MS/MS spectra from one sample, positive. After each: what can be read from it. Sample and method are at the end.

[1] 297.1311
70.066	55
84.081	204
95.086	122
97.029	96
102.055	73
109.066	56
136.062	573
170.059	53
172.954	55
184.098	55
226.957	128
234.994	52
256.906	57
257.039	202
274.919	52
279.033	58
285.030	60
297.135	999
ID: By mass alone: 109.066 C7H9O+, 102.055 C4H8NO2+, 97.029 C5H5O2+, 95.086 C7H11+, 84.081 C5H10N+, 70.066 C4H8N+. Commonly read as 84.081 (lysine or pipecolate immonium), though other structures fit. Eluted at 0.8 min.

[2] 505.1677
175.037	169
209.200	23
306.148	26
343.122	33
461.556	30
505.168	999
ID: Ion C23H30NaO11+, likely [M+Na]+ of C23H30O11; structure open. A better scan would help confirm this. Estimated probability 0.90. Eluted at 0.8 min.
Peak assignments: m/z 505.168 C23H30NaO11+ (precursor); m/z 343.122 C12H23O11+; m/z 306.148 C17H22O5+•; m/z 175.037 C8H8NaO3+

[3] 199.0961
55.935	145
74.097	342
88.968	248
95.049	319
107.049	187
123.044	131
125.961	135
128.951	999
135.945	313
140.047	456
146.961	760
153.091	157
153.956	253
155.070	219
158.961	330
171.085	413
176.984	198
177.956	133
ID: Ion formula C10H15O4+; adduct and structure open. A better scan would help confirm this. Much of the strong signal is not assigned to this ion. Eluted at 0.8 min.

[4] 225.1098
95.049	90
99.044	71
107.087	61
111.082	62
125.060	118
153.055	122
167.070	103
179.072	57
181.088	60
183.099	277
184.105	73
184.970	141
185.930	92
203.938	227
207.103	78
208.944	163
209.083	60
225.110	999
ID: Ion C10H18NaO4+, likely [M+Na]+ of C10H18O4; structure open. Eluted at 0.8 min.

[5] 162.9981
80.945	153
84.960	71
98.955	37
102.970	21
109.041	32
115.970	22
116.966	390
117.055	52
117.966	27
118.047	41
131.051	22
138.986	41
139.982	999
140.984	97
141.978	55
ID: Likely inorganic or metal-containing ion. Estimated probability 0.80. Eluted at 0.8 min.

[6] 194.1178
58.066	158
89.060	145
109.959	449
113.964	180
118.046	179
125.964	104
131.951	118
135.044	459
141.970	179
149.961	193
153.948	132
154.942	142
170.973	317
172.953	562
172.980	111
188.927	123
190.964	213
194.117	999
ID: Best ion formula, uncertain: C11H16NO2+. Much of the strong signal is not assigned to this ion. Eluted at 0.9 min.

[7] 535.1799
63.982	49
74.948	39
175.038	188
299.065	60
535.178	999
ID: Ion C24H32NaO12+, likely [M+Na]+ of C24H32O12; structure open. A better scan would help confirm this. Estimated probability 0.72. Eluted at 0.9 min.

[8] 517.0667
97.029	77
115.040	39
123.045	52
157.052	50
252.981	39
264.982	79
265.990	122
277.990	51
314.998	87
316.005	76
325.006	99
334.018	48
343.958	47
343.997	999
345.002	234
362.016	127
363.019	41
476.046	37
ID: By mass alone: 123.045 C7H7O2+, 97.029 C5H5O2+. Eluted at 0.9 min.

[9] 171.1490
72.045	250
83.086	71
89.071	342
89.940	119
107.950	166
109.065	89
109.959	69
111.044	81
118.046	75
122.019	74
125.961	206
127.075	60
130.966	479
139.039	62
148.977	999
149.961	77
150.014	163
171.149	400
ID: Ion formula C9H19N2O+; adduct and structure open. Much of the strong signal is not assigned to this ion. Eluted at 0.9 min.

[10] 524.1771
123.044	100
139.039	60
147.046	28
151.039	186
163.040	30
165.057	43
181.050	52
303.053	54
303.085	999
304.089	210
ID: Ion C24H30NO12+, likely [M+NH4]+ of C24H26O12; structure open. Estimated probability 0.90. Eluted at 0.9 min.
Peak assignments: m/z 303.085 C16H15O6+; m/z 303.053 C8H15O12+; m/z 181.050 C9H9O4+; m/z 151.039 C8H7O3+; m/z 139.039 C7H7O3+; m/z 123.044 C7H7O2+

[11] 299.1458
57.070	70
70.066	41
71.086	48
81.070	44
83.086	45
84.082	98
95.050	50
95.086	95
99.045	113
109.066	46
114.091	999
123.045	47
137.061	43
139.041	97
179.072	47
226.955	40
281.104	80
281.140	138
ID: By mass alone: 99.045 C5H7O2+, 95.086 C7H11+, 84.082 C5H10N+, 57.070 C4H9+. Eluted at 0.9 min.

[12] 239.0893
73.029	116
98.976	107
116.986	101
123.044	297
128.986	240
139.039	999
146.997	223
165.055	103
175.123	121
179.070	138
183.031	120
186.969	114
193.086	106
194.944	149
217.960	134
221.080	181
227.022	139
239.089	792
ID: Best ion formula, uncertain: C10H16NaO5+. Estimated probability 0.56. Eluted at 1.0 min.
Peak assignments: m/z 239.089 C10H16NaO5+ (precursor); m/z 221.080 C10H14NaO4+ (loss of H2O); m/z 179.070 C10H11O3+ (loss of H5NaO2); m/z 165.055 C9H9O3+ (loss of CH7NaO2); m/z 139.039 C7H7O3+; m/z 123.044 C7H7O2+; m/z 73.029 C3H5O2+

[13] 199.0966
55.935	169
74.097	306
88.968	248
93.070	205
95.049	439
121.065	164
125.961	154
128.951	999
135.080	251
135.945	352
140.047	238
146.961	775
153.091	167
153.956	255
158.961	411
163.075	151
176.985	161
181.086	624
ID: Ion C10H15O4+, likely [M+H]+ of C10H14O4; structure open. Much of the strong signal is not assigned to this ion. Eluted at 1.0 min.

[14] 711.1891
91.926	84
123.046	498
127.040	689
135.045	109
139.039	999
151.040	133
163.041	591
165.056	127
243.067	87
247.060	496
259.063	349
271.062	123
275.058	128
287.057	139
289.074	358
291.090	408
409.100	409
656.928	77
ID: Best ion formula, uncertain: C35H35O16+. A better scan would help confirm this. Estimated probability 0.76. Eluted at 1.0 min.
Peak assignments: m/z 409.100 C15H21O13+; m/z 291.090 C8H19O11+; m/z 289.074 C8H17O11+; m/z 287.057 C15H11O6+; m/z 271.062 C15H11O5+; m/z 247.060 C13H11O5+; m/z 151.040 C8H7O3+; m/z 139.039 C7H7O3+; m/z 135.045 C8H7O2+

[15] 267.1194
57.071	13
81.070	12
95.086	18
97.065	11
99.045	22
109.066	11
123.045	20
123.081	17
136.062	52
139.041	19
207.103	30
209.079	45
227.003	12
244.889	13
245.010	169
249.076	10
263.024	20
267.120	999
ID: Best ion formula, uncertain: C12H20NaO5+. Eluted at 1.1 min.

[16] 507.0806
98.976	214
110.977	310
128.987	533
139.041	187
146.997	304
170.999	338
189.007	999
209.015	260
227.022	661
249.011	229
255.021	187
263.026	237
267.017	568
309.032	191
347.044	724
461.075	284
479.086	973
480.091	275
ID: Likely metal adduct ion. Estimated probability 0.75. Eluted at 1.1 min.

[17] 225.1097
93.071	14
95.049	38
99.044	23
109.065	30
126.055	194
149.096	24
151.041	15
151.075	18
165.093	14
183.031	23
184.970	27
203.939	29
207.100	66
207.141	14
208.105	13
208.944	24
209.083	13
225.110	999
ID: Best ion formula, uncertain: C10H18NaO4+. A better scan would help confirm this. Eluted at 1.2 min.

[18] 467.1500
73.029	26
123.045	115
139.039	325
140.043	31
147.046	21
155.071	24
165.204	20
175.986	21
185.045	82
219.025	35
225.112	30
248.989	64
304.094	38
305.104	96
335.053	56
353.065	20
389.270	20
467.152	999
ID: Best ion formula, uncertain: C20H28NaO11+. Another ion of the same compound would help confirm this. Estimated probability 0.70. Eluted at 1.2 min.
Peak assignments: m/z 467.152 C20H28NaO11+ (precursor); m/z 305.104 C16H17O6+; m/z 248.989 C7H5O10+; m/z 225.112 C12H17O4+; m/z 219.025 C9H8NaO5+; m/z 185.045 C8H9O5+; m/z 155.071 C8H11O3+; m/z 139.039 C7H7O3+; m/z 73.029 C3H5O2+

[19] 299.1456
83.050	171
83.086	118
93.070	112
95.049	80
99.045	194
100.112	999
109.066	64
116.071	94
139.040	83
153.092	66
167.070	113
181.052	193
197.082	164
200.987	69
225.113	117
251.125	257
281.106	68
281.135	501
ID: Formula candidates: C10H23N2O8+ 0.09. Mass differences fit H2O to 281.135. By mass alone: 116.071 C5H10NO2+, 109.066 C7H9O+, 100.112 C6H14N+, 99.045 C5H7O2+, 93.070 C7H9+, 83.086 C6H11+, 83.050 C5H7O+. Eluted at 1.3 min.

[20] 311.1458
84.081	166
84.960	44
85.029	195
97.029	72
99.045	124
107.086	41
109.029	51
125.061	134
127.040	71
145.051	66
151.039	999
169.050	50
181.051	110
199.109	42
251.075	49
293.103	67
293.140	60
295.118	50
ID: By mass alone: 99.045 C5H7O2+, 97.029 C5H5O2+, 85.029 C4H5O2+, 84.081 C5H10N+. Commonly read as 84.081 (lysine or pipecolate immonium), though other structures fit. Eluted at 1.4 min.

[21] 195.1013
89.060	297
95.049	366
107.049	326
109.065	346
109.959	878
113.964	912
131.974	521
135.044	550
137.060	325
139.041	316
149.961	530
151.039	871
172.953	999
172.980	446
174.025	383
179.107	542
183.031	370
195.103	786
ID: Ion formula C11H15O3+; adduct and structure open. A better scan would help confirm this. Much of the strong signal is not assigned to this ion. Eluted at 1.4 min.

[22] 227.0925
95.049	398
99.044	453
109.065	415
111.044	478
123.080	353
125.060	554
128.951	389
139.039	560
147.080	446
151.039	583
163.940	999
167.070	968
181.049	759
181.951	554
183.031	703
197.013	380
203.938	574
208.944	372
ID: Ion C11H15O5+, likely [M+H]+ of C11H14O5; structure open. A better scan would help confirm this. Estimated probability 0.82. Eluted at 1.4 min.
Peak assignments: m/z 181.049 C9H9O4+ (loss of C2H6O); m/z 167.070 C9H11O3+ (loss of C2H4O2); m/z 151.039 C8H7O3+ (loss of C3H8O2); m/z 147.080 C10H11O+ (loss of CH4O4); m/z 139.039 C7H7O3+ (loss of C4H8O2); m/z 125.060 C7H9O2+; m/z 111.044 C6H7O2+; m/z 109.065 C7H9O+; m/z 99.044 C5H7O2+; m/z 95.049 C6H7O+

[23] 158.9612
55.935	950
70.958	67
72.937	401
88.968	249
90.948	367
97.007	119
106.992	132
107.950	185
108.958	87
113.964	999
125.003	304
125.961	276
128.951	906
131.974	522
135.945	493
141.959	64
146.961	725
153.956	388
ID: Likely inorganic or metal-containing ion. Estimated probability 0.80. Eluted at 1.4 min.

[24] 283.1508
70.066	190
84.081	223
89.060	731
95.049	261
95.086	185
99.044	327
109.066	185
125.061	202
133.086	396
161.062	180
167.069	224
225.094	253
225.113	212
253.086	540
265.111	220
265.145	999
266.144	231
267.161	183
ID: By mass alone: 95.086 C7H11+, 89.060 C4H9O2+, 84.081 C5H10N+, 70.066 C4H8N+. Commonly read as 89.060 (polyethylene glycol unit), 84.081 (lysine or pipecolate immonium), 70.066 (proline immonium), though other structures fit. Eluted at 1.5 min.

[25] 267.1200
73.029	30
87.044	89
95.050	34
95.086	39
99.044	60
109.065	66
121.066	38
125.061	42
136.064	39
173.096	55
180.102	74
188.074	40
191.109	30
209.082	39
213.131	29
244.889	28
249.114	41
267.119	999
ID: Best ion formula, uncertain: C12H20NaO5+. Estimated probability 0.57. Eluted at 1.5 min.
Peak assignments: m/z 267.119 C12H20NaO5+ (precursor); m/z 173.096 C12H13O+ (loss of H7NaO4); m/z 109.065 C7H9O+; m/z 99.044 C5H7O2+; m/z 95.086 C7H11+; m/z 95.050 C6H7O+; m/z 87.044 C4H7O2+; m/z 73.029 C3H5O2+
Possible structures for C12H20O5 [M+Na]+ (probability): COC(=O)CCC1(C(=O)O)CCOC(C)(C)C1 0.14; not listed 0.86

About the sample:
Species: Homo sapiens
Instrument: Q Exactive
Preparation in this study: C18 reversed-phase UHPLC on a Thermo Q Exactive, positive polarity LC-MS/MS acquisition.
Material: feces
Method: C18 RP-UHPLC, positive mode, Q Exactive
Study: ONR HumanStudy
